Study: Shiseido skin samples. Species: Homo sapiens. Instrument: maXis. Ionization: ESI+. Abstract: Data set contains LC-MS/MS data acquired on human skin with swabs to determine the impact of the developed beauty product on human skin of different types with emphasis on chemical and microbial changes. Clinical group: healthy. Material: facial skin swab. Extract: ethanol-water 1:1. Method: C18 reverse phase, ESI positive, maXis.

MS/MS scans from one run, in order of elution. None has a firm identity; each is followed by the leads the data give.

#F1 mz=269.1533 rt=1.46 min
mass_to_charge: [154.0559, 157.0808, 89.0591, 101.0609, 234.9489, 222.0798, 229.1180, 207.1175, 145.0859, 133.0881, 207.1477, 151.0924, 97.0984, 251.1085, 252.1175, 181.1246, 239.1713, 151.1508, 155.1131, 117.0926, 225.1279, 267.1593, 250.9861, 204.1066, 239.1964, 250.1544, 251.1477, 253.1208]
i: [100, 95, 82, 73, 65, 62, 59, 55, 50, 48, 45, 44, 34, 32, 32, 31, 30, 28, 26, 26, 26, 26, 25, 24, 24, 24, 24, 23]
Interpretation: By mass alone: 89.0591 C4H9O2+.

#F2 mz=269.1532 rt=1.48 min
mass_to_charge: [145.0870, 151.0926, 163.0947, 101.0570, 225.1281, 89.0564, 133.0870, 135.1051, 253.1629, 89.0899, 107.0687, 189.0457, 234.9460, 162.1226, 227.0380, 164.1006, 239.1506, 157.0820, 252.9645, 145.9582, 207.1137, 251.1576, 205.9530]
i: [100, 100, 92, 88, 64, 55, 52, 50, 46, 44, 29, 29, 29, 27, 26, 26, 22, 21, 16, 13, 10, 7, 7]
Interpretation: Losses from the precursor: C6H12O6 to 89.0899. By mass alone: 107.0687 C4H11O3+.

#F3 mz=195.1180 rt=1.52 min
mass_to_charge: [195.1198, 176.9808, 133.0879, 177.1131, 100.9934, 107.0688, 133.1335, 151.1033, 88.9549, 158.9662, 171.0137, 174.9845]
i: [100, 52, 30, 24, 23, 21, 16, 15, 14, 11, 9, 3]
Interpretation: By mass alone: 133.1335 C6H17N2O+.

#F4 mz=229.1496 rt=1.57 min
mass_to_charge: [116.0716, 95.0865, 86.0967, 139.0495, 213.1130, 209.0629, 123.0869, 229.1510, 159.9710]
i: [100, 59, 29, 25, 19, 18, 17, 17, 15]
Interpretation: By mass alone: 95.0865 C7H11+, 86.0967 C5H12N+.

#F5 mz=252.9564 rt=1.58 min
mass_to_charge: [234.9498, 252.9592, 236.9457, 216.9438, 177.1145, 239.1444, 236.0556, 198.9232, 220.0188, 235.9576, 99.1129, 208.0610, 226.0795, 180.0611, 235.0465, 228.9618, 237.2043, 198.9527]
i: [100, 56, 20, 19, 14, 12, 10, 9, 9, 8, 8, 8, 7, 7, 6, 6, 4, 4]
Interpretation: Likely inorganic or metal-containing ion.

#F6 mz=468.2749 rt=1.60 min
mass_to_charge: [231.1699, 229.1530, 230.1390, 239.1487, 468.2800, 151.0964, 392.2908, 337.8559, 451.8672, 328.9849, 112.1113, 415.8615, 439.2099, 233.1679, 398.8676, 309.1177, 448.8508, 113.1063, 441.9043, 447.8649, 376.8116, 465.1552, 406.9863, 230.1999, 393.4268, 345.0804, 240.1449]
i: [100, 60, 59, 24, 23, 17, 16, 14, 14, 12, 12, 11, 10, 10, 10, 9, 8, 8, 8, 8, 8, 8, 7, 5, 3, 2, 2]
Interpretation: By mass alone: 113.1063 C6H13N2+, 112.1113 C7H14N+.

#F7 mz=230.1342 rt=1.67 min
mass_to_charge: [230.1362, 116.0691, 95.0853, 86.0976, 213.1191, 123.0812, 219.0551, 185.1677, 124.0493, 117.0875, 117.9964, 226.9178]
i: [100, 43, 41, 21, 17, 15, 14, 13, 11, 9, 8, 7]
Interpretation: By mass alone: 86.0976 C5H12N+.

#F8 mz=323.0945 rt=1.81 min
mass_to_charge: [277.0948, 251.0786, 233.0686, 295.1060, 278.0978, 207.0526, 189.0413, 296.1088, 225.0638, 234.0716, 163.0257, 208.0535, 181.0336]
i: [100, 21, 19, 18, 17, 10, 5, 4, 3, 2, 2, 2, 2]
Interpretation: Tentative formulas, best first: C12H19O10+ (score 0.14, explains 81%).

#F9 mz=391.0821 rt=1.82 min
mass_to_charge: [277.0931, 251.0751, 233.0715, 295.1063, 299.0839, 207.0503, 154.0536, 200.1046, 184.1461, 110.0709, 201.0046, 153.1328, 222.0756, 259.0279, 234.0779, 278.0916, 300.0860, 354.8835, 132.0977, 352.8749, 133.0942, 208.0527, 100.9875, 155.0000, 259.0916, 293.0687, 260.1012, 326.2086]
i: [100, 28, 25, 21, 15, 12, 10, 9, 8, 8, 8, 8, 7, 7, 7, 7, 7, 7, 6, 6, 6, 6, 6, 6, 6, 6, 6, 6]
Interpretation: Tentative formulas, best first: C14H19N2O9S+ (score 0.15, explains 85%).

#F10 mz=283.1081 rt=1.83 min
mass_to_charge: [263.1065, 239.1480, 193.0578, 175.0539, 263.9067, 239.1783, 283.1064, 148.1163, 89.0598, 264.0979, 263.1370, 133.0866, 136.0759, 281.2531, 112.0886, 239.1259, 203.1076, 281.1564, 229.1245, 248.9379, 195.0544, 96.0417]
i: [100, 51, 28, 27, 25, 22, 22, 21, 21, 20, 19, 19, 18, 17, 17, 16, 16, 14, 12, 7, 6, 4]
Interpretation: Tentative composition C14H16N2NaO3+. This spectrum alone may not be enough to confirm it. Some main peaks are unassigned, so the spectrum may be mixed.

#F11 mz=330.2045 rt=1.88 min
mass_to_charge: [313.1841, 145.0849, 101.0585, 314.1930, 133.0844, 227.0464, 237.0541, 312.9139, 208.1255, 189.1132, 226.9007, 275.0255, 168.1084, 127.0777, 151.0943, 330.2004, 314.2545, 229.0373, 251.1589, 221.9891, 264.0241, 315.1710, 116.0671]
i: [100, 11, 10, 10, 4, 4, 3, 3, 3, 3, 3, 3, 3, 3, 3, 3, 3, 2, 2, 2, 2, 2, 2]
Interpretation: Tentative composition C20H28NO3+. This scan alone may not settle the call. Some main peaks are unassigned, so the spectrum may be mixed.

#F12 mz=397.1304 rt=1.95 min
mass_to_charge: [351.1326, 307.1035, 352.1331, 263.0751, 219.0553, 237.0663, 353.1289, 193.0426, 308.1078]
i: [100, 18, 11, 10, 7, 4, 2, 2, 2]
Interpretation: Not annotated.

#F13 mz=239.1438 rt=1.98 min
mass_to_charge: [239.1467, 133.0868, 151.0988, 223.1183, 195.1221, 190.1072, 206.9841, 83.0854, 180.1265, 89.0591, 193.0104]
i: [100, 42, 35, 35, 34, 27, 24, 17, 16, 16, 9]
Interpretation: By mass alone: 89.0591 C4H9O2+, 83.0854 C6H11+.

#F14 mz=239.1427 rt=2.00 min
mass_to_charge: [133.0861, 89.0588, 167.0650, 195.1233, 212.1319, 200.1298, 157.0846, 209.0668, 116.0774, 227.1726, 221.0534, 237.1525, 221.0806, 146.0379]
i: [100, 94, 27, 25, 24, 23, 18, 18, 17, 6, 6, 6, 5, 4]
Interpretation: Losses from the precursor: HCN to 212.1319. By mass alone: 89.0588 C4H9O2+.

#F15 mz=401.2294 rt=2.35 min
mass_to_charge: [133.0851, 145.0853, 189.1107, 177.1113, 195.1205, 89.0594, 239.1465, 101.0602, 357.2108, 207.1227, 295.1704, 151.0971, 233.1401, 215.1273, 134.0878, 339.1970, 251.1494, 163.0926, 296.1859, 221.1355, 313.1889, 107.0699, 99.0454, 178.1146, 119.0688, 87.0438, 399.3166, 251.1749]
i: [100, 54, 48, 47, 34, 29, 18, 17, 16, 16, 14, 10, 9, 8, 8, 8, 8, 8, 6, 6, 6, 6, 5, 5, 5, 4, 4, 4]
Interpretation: By mass alone: 107.0699 C4H11O3+, 89.0594 C4H9O2+.

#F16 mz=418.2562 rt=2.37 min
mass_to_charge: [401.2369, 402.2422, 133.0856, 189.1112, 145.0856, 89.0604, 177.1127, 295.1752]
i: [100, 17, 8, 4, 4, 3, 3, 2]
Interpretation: Tentative formulas, best first: C24H36NO5+ (score 0.26, explains 97%).

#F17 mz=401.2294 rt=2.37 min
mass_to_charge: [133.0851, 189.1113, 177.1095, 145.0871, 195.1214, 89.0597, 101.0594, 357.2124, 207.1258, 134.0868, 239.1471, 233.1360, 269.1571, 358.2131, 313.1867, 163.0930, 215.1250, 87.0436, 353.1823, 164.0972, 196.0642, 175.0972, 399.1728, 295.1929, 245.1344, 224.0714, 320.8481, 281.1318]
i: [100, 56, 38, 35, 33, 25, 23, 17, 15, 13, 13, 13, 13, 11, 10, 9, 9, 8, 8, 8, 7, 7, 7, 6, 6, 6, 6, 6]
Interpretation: By mass alone: 89.0597 C4H9O2+, 87.0436 C4H7O2+.

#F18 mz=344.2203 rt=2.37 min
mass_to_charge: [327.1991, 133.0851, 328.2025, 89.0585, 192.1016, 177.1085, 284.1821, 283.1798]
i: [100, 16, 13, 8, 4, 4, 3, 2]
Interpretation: Tentative formulas, best first: C21H30NO3+ (score 0.35, explains 62%). By mass alone: 89.0585 C4H9O2+.

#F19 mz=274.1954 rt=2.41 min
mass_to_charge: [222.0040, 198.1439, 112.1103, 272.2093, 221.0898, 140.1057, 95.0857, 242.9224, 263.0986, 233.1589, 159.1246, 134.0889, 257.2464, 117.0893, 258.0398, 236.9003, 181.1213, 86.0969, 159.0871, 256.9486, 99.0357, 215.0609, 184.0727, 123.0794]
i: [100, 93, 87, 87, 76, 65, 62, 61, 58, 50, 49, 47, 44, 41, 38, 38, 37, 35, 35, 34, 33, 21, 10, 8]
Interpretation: By mass alone: 112.1103 C7H14N+, 86.0969 C5H12N+.
